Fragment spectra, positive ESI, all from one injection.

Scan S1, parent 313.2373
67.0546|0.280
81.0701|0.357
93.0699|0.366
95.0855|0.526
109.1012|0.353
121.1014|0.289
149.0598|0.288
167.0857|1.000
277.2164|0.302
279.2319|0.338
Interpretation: Mass differences fit 2 H2O to 277.2164. Composition C18H33O4+; not identified further. Estimated probability 1.00. Observed at 270 s.

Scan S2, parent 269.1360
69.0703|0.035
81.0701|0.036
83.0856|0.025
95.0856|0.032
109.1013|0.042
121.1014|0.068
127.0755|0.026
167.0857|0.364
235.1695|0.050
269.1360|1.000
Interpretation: Ion formula probably C12H22NaO5+. Observed at 270 s.

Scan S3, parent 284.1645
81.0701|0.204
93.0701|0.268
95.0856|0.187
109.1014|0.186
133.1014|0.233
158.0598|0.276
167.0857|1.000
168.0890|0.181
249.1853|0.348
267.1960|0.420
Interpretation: Likely formula C18H21NO2 ([M+H]+, ion C18H22NO2+). Estimated probability 0.80. Observed at 271 s.

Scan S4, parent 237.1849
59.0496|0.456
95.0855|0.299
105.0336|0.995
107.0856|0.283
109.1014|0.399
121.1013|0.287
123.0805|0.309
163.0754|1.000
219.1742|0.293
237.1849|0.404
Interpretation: Mass differences fit H2O to 219.1742. Likely formula C15H24O2 ([M+H]+, ion C15H25O2+). Estimated probability 0.81. Observed at 273 s.

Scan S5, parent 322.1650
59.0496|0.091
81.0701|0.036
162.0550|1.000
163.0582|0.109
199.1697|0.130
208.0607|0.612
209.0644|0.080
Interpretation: Ion formula probably C17H24NO5+. Estimated probability 0.65. Observed at 273 s.

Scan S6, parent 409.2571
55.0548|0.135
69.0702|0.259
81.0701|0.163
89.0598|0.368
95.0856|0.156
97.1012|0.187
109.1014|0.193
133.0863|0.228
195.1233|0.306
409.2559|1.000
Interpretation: Ion formula probably C21H38NaO6+. Another ion of the same compound would help confirm this. Estimated probability 0.63. Observed at 274 s.

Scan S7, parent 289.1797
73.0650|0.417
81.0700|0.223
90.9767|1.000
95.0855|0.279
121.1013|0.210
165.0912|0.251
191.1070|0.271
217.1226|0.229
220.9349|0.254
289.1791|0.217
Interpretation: Ion formula probably C18H25O3+. Estimated probability 0.83. Observed at 275 s.

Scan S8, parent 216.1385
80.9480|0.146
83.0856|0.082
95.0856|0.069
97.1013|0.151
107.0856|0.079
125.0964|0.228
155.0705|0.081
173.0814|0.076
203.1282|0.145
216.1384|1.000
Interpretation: Likely formula C14H17NO ([M+H]+, ion C14H18NO+). Estimated probability 0.75. Observed at 276 s.

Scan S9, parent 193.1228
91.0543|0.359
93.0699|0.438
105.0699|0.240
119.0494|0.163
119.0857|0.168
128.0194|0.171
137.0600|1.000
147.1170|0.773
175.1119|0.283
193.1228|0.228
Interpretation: Mass differences fit H2O to 175.1119, CH2O2 to 147.1170, C4H8 to 137.0600. Tentatively Senkyunolide A, CCCCC1OC(=O)C2=C1CCC=C2 (C12H16O2, [M+H]+). Estimated probability 0.57. Observed at 276 s.
Candidates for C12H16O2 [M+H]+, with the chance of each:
  Senkyunolide A, CCCCC1OC(=O)C2=C1CCC=C2: 0.57
  other: 0.43

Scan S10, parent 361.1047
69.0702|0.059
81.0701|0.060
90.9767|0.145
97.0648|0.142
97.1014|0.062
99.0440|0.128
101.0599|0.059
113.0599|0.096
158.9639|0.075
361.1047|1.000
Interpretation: Ion formula probably C20H18NaO5+. A better scan would help confirm this. Estimated probability 0.79. Observed at 278 s.

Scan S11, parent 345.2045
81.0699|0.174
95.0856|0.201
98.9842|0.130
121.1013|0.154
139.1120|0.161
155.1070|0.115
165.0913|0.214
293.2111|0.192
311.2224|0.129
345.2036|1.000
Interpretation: By mass alone: 165.0913 C10H13O2+, 139.1120 C9H15O+, 121.1013 C9H13+, 95.0856 C7H11+, 81.0699 C6H9+. No formula scored well. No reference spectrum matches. Observed at 280 s.

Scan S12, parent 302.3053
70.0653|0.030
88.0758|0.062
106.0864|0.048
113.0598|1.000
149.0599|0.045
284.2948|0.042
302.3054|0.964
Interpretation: Composition C18H40NO2+; not identified further. Observed at 282 s.

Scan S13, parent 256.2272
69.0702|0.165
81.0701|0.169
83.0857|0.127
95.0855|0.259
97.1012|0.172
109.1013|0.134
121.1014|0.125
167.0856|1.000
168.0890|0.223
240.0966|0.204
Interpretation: Ion formula probably C15H30NO2+. Another ion of the same compound would help confirm this. Much of the strong signal is not assigned to this ion. Observed at 286 s.

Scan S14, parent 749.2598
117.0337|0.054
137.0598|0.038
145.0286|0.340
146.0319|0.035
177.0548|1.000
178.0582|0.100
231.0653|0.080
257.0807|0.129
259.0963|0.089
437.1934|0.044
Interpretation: Ion formula probably C43H41O12+. Estimated probability 0.53. Observed at 289 s.

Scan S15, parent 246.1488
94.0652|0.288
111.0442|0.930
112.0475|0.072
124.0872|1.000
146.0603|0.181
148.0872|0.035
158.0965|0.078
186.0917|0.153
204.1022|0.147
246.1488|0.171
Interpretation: Mass differences fit C3H6 to 204.1022. Likely formula C15H19NO2 ([M+H]+, ion C15H20NO2+). Estimated probability 0.77. Observed at 290 s.

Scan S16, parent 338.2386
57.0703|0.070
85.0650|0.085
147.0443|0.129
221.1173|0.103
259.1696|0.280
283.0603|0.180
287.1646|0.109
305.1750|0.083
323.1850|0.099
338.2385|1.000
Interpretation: By mass alone: 85.0650 C5H9O+, 57.0703 C4H9+. No formula scored well. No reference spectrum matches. Observed at 292 s.

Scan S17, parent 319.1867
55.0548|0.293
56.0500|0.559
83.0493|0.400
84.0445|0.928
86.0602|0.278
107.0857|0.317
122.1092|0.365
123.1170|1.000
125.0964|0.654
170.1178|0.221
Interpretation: Likely formula C14H23NO6 ([M+NH4]+, ion C14H27N2O6+). Another ion of the same compound would help confirm this. Estimated probability 0.81. Observed at 295 s.

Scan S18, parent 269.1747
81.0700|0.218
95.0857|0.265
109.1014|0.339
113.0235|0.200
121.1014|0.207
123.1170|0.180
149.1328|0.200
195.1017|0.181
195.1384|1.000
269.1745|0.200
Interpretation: Mass differences fit C6H10O4 to 123.1170. Likely formula C15H24O4 ([M+H]+, ion C15H25O4+). Estimated probability 0.86. Observed at 297 s.

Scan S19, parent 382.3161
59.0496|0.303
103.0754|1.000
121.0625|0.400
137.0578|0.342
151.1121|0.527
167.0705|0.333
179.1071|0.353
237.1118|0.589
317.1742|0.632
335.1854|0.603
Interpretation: Likely formula C19H40O6 ([M+NH4]+, ion C19H44NO6+). Likely class: Organooxygen compounds. A better scan would help confirm this. Estimated probability 0.87. Observed at 299 s.
Candidates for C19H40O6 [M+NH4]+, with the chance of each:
  3,6,9,12,15-Pentaoxatetracosan-1-ol, CCCCCCCCCOCCOCCOCCOCCOCCO: 0.33
  CCC(C)CCCCCOCCOCCOCCOCCOCCO: 0.09
  CC(C)CCCCCCOCCOCCOCCOCCOCCO: 0.05
  CCCC(C)CCCCOCCOCCOCCOCCOCCO: 0.03
  other: 0.50

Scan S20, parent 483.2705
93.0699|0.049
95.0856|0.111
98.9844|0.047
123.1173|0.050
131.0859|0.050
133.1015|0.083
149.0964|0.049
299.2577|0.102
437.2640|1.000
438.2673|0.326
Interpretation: By mass alone: 133.1015 C10H13+, 131.0859 C10H11+, 123.1173 C9H15+, 95.0856 C7H11+. No formula scored well. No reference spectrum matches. Observed at 299 s.

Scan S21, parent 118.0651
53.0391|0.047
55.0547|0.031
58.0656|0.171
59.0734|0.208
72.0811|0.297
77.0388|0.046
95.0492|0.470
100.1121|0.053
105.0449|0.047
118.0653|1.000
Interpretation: Composition C8H8N+; not identified further. Observed at 301 s.

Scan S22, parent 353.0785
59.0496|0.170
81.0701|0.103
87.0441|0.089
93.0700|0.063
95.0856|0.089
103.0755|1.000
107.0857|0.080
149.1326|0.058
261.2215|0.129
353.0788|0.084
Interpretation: By mass alone: 103.0755 C5H11O2+, 95.0856 C7H11+, 87.0441 C4H7O2+, 81.0701 C6H9+, 59.0496 C3H7O+. Candidate ion formulas, none certain: C17H18ClO6+, score 0.22. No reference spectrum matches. Observed at 303 s.

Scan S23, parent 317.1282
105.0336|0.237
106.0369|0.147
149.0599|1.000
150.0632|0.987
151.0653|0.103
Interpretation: Candidate ion formulas, none certain: C12H21N4O4S+, score 0.55. Top candidate: [M+H]+ of C12H20N4O4S. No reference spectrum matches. Observed at 304 s.

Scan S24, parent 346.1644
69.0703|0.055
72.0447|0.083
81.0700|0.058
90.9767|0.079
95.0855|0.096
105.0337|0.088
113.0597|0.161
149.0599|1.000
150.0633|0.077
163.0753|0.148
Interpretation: Likely formula C19H20O5 ([M+NH4]+, ion C19H24NO5+). Estimated probability 0.89. Observed at 306 s.
Candidates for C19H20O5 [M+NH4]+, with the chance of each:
  3-(2-benzoyloxyethoxy)propyl benzoate, O=C(OCCCOCCOC(=O)c1ccccc1)c1ccccc1: 0.16
  2-(2-benzoyloxypropoxy)ethyl benzoate, CC(COCCOC(=O)c1ccccc1)OC(=O)c1ccccc1: 0.08
  other: 0.76

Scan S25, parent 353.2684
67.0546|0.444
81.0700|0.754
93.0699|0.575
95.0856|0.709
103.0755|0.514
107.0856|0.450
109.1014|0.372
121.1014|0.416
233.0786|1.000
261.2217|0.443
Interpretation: Composition C21H37O4+; not identified further. Estimated probability 1.00. Observed at 310 s.

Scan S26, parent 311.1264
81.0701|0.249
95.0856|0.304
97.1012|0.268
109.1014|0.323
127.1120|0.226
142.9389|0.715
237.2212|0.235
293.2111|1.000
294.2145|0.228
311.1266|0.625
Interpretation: By mass alone: 127.1120 C8H15O+, 109.1014 C8H13+, 97.1012 C7H13+, 95.0856 C7H11+, 81.0701 C6H9+. No formula scored well. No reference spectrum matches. Observed at 310 s.

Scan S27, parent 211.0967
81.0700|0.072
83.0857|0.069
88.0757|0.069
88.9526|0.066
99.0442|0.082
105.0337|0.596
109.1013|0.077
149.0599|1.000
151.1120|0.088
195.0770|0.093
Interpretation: Tentatively 2-(2-Hydroxyethoxy)ethyl benzoate, O=C(OCCOCCO)c1ccccc1 or a related isomer (C11H14O4, [M+H]+). Likely class: Benzene and substituted derivatives. Estimated probability 0.51. Observed at 311 s.
Candidates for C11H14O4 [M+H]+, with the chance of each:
  2-(2-Hydroxyethoxy)ethyl benzoate, O=C(OCCOCCO)c1ccccc1: 0.32
  other: 0.68

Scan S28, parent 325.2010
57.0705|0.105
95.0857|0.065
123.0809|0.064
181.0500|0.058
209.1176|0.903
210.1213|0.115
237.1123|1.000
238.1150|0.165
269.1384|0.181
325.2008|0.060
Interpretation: Mass differences fit C4H8 to 269.1384. Likely formula C18H28O5 ([M+H]+, ion C18H29O5+). Estimated probability 0.79. Observed at 315 s.

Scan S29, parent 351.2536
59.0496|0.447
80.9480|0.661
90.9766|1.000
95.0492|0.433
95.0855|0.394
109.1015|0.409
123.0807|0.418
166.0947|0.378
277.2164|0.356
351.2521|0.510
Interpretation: Ion formula probably C21H35O4+. Estimated probability 0.83. Observed at 317 s.

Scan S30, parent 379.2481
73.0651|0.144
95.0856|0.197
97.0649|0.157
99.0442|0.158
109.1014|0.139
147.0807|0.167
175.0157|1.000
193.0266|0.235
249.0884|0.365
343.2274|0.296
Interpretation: Mass differences fit 2 H2O to 343.2274. Ion formula probably C22H35O5+. Estimated probability 0.81. Observed at 317 s.

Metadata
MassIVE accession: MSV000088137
